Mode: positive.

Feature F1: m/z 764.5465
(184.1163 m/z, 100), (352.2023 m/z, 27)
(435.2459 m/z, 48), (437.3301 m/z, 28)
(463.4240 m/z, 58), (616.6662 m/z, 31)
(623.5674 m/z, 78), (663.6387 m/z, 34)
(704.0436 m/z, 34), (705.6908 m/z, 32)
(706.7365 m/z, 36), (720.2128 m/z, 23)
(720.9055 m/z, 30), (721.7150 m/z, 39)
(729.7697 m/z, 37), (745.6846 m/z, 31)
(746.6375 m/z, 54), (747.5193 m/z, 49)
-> Best ion formula, uncertain: C40H79NO10P+. A better scan would help confirm this. RT 13.9 min.

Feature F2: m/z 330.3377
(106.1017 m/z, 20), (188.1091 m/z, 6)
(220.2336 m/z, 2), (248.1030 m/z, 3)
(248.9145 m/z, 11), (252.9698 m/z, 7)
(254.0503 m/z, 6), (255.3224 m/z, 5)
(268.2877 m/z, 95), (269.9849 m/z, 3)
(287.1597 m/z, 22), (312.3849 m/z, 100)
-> Ion formula C20H44NO2+; adduct and structure open. A better scan would help confirm this. Some main peaks are unassigned, so the spectrum may be mixed. RT 14.5 min.

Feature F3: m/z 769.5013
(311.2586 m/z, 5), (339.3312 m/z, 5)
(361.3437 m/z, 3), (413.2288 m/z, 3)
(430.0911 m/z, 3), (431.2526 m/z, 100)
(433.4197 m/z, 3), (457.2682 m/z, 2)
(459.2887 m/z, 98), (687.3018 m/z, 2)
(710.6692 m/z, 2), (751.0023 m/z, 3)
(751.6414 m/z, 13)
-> Best ion formula, uncertain: C40H75NaO10P+. Another ion of the same compound would help confirm this. RT 14.0 min.

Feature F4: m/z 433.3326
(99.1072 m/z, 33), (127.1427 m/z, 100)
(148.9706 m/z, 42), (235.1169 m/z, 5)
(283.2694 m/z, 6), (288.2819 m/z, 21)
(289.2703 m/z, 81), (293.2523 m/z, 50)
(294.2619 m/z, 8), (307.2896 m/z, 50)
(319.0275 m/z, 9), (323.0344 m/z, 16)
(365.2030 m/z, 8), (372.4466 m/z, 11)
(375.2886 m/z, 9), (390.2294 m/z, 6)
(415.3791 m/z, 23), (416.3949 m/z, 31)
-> Best ion formula, uncertain: C27H45O4+. A better scan would help confirm this. Some main peaks are unassigned, so the spectrum may be mixed. RT 14.4 min.

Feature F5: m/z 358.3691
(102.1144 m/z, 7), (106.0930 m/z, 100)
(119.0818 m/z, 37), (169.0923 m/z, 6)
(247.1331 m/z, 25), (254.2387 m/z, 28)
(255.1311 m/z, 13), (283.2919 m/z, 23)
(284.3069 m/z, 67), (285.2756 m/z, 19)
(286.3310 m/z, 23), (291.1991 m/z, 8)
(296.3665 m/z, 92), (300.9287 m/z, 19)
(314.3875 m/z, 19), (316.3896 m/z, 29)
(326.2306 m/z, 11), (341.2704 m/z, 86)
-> Best ion formula, uncertain: C22H48NO2+. Some main peaks are unassigned, so the spectrum may be mixed. RT 14.2 min.

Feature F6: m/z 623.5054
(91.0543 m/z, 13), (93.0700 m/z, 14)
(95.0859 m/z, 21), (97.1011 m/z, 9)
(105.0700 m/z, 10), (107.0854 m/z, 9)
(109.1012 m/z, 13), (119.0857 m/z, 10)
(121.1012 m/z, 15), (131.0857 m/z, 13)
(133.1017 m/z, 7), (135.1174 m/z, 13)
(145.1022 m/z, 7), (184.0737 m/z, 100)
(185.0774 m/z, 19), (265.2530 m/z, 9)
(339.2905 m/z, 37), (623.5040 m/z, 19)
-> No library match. Formula candidates: C41H67O4+ (score 0.85, explains 94%). If C41H67O4+: peaks explained: 339.2905 C21H39O3+, 265.2530 C18H33O+, 145.1022 C11H13+, 135.1174 C10H15+, 133.1017 C10H13+, 131.0857 C10H11+, 121.1012 C9H13+, 119.0857 C9H11+, 109.1012 C8H13+, 107.0854 C8H11+, 105.0700 C8H9+, 97.1011 C7H13+, 95.0859 C7H11+, 93.0700 C7H9+, 91.0543 C7H7+. RT 14.1 min.

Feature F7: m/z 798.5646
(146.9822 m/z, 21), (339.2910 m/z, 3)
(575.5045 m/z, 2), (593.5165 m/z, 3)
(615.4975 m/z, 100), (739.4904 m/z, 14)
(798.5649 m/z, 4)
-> Ion C42H82NNaO9P+, likely [M+Na]+ of C42H82NO9P; structure open. RT 14.3 min.
Peak assignments: 146.9822 C2H5NaO4P+ | 615.4975 C37H68NaO5+ | 739.4904 C39H73NaO9P+ (C3H9N lost) | 798.5649 C42H82NNaO9P+ precursor

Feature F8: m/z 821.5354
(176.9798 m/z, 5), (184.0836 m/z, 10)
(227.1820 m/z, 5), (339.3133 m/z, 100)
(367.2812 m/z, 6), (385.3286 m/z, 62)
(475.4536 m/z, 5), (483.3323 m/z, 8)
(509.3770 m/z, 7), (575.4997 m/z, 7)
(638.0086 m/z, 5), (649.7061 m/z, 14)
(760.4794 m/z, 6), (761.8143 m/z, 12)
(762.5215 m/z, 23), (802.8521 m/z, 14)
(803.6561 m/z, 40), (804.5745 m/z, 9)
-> Best ion formula, uncertain: C46H78O10P+. A better scan would help confirm this. Some main peaks are unassigned, so the spectrum may be mixed. RT 13.9 min.

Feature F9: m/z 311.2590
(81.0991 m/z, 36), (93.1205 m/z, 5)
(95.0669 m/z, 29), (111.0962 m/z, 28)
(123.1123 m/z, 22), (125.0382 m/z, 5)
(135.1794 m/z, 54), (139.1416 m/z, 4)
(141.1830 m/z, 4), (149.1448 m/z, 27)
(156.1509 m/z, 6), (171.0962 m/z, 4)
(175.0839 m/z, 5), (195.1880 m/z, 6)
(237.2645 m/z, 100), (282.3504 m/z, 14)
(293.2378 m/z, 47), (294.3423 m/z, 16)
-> Ion formula C19H35O3+; adduct and structure open. A better scan would help confirm this. Some main peaks are unassigned, so the spectrum may be mixed. RT 14.0 min.

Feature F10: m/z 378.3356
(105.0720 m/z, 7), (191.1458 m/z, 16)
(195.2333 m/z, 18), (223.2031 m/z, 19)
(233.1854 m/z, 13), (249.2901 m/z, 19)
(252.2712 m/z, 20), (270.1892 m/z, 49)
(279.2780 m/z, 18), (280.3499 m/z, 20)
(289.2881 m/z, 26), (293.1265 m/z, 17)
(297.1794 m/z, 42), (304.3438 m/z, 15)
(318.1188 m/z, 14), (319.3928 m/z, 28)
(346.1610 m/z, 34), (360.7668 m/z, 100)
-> Ion formula C22H45NNaO2+; adduct and structure open. Another ion of the same compound would help confirm this. Some main peaks are unassigned, so the spectrum may be mixed. RT 14.1 min.

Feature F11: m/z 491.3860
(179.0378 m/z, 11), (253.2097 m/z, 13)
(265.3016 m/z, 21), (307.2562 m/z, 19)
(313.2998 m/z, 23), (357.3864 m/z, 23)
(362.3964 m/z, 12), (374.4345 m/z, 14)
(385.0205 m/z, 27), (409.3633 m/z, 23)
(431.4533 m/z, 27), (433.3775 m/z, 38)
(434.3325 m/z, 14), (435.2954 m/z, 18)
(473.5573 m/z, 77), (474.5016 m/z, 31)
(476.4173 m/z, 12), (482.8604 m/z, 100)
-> Ion formula C29H51N2O4+; adduct and structure open. A better scan would help confirm this. Some main peaks are unassigned, so the spectrum may be mixed. RT 14.6 min.

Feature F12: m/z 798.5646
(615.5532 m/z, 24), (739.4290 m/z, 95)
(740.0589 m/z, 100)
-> Best ion formula, uncertain: C42H82NNaO9P+. A better scan would help confirm this. Some main peaks are unassigned, so the spectrum may be mixed. RT 14.3 min.

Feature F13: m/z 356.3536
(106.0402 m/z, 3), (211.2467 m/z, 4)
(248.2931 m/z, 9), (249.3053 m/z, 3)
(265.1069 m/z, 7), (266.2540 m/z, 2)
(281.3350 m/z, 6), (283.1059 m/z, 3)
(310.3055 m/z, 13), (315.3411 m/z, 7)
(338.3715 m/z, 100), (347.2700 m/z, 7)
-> Best ion formula, uncertain: C22H46NO2+. Some main peaks are unassigned, so the spectrum may be mixed. RT 14.6 min.

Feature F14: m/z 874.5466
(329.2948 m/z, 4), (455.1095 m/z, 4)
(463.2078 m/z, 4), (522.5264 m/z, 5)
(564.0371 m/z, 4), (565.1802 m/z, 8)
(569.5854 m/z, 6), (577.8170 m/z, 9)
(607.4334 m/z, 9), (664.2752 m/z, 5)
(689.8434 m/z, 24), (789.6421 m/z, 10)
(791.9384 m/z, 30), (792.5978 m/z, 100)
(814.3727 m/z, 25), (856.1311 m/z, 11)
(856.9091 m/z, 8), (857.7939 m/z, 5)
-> Best ion formula, uncertain: C45H81NO13P+. Another ion of the same compound would help confirm this. Some main peaks are unassigned, so the spectrum may be mixed. RT 13.9 min.

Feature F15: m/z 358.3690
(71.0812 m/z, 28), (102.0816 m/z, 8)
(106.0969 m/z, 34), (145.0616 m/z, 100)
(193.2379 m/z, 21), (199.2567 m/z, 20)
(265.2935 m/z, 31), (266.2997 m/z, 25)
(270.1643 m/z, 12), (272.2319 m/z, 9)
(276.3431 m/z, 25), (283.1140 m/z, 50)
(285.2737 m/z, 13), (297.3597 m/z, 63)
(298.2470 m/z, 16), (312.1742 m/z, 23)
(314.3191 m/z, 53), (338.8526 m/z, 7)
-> Best ion formula, uncertain: C22H48NO2+. RT 14.5 min.

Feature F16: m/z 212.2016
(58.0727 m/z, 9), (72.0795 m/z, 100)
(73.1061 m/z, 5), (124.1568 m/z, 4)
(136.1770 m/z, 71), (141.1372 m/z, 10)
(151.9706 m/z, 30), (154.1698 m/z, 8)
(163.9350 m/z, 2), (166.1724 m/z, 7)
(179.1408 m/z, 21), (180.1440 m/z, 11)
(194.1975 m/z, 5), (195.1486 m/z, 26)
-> Best ion formula, uncertain: C13H26NO+. A better scan would help confirm this. Some main peaks are unassigned, so the spectrum may be mixed. RT 14.2 min.

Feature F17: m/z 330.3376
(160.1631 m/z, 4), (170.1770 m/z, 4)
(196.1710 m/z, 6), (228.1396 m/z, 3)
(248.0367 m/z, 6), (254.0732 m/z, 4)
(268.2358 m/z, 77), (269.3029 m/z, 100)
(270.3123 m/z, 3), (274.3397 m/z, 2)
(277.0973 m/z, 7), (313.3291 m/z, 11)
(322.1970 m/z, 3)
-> Best ion formula, uncertain: C20H44NO2+. Some main peaks are unassigned, so the spectrum may be mixed. RT 14.1 min.

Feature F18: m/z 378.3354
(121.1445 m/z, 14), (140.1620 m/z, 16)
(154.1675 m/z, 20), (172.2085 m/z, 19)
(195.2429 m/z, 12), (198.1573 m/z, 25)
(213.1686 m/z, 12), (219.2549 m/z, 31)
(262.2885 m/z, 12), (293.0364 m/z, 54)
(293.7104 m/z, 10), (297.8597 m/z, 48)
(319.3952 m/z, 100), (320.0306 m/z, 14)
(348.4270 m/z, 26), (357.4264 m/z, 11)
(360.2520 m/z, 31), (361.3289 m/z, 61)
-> Ion formula C22H45NNaO2+; adduct and structure open. Another ion of the same compound would help confirm this. Some main peaks are unassigned, so the spectrum may be mixed. RT 14.6 min.

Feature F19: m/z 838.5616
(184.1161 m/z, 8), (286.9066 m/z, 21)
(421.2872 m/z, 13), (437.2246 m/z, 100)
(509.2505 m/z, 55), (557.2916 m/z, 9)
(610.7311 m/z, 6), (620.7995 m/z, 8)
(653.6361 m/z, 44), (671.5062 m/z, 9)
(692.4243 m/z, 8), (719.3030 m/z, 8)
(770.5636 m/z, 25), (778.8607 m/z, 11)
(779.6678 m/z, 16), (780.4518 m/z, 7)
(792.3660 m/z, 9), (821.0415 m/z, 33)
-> Best ion formula, uncertain: C46H81NO10P+. RT 13.9 min.

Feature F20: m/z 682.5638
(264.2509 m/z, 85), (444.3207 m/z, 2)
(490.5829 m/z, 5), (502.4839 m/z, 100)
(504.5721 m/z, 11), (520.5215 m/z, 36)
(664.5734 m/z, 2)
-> Tentatively the lipid HexCer 34:1;O2 (C40H77NO8, [M+H-H2O]+). A better scan would help confirm this. RT 14.4 min.
Peak assignments: 502.4839 C30H64NO4+

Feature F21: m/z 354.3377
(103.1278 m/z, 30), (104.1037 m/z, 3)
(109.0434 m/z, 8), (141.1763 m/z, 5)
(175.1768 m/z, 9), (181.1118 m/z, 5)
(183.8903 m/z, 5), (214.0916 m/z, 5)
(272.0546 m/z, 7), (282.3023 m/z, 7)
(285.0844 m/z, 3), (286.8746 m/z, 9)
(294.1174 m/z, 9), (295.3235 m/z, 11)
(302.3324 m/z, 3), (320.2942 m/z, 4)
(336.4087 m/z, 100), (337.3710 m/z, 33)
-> Best ion formula, uncertain: C22H44NO2+. Some main peaks are unassigned, so the spectrum may be mixed. RT 13.9 min.

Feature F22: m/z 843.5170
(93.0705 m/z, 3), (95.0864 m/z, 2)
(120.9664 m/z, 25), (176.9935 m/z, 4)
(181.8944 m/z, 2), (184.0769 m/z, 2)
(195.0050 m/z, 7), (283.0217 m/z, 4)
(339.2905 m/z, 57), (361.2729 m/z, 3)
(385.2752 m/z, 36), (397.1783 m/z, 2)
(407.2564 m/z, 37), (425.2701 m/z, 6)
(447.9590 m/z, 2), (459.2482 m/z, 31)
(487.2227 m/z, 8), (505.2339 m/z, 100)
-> Best ion formula, uncertain: C46H77NaO10P+. RT 13.9 min.
Peak assignments: 339.2905 C21H39O3+ | 385.2752 C25H37O3+ | 425.2701 C27H37O4+ | 459.2482 C21H41NaO7P+ | 487.2227 C25H37NaO6P+ | 505.2339 C25H39NaO7P+

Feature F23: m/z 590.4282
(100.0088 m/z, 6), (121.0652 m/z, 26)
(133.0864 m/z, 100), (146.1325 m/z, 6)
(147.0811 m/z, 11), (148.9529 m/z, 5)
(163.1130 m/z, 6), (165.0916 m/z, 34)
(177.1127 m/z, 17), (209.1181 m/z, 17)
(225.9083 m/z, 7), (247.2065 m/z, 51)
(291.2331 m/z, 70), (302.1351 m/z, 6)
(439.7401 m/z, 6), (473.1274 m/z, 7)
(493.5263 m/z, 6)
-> [M+NH4]+ of C31H56O9; a weak lead is CCCCCCCCCc1ccc(OCCOCCOCCOCCOCCOCCOCCOCCO)cc1 or something close to it. RT 14.2 min.
Peak assignments: 121.0652 C8H9O+ | 147.0811 C10H11O+ | 163.1130 C11H15O+ | 165.0916 C10H13O2+ | 209.1181 C12H17O3+ | 247.2065 C17H27O+ | 291.2331 C19H31O2+
Chance of each structure for C31H56O9 [M+NH4]+: CCCCCCCCCc1ccc(OCCOCCOCCOCCOCCOCCOCCOCCO)cc1 (0.34) | CCC(C)CCC(CC)c1ccc(OCCOCCOCCOCCOCCOCCOCCOCCO)cc1 (0.04) | CCCCCCC(C)(C)c1ccc(OCCOCCOCCOCCOCCOCCOCCOCCO)cc1 (0.04) | CCCCC(CCCC)c1ccc(OCCOCCOCCOCCOCCOCCOCCOCCO)cc1 (0.03) | not listed (0.55)

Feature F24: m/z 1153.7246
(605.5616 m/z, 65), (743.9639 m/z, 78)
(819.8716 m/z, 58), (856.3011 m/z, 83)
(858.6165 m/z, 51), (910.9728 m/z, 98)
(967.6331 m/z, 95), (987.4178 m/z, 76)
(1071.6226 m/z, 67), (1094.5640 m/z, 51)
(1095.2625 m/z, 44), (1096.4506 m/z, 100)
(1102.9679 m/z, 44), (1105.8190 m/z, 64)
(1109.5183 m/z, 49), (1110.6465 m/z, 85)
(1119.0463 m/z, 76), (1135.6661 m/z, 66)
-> Best ion formula, uncertain: C57H105N2O21+. Another ion of the same compound would help confirm this. Some main peaks are unassigned, so the spectrum may be mixed. RT 14.4 min.

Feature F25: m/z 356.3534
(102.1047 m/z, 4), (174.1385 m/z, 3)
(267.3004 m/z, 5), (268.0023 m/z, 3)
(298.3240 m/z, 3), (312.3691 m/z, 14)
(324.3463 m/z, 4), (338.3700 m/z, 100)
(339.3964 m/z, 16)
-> Ion formula C22H46NO2+; adduct and structure open. Some main peaks are unassigned, so the spectrum may be mixed. RT 13.9 min.

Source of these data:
Source: Homo sapiens
Mass spectrometer: LTQ Orbitrap Velos
Sample metadata: time: 48 h; material: cells; strain: HEK293T
Study: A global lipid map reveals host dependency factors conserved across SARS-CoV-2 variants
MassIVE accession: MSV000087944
